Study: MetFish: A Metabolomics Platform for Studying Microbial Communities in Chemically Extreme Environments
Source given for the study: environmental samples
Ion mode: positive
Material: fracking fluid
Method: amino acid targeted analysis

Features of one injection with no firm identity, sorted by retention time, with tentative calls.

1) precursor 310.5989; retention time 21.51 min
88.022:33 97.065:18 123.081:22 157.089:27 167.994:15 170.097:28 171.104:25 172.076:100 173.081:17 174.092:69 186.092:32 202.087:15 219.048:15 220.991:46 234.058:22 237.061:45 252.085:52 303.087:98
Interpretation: Fragments with one fitting formula: 97.065 C6H9O+. No formula scored well. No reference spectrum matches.

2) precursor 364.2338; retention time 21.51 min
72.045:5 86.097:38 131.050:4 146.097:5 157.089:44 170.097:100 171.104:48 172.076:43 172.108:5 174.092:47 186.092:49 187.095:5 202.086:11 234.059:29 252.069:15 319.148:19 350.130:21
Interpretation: Formula candidates: C17H34NO7+ (score 0.67, explains 68%); C18H38NO2S2+ (score 0.19, explains 68%). If C17H34NO7+: fragments: 186.092 C12H12NO+, 172.076 C11H10NO+, 131.050 C9H7O+. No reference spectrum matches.

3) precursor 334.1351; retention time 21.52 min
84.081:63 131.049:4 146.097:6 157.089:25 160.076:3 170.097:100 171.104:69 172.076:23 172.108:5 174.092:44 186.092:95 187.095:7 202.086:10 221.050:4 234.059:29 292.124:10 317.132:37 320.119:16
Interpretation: Probably not a sample metabolite as such: calcium adduct ion, CaC11H26N4O3S+.
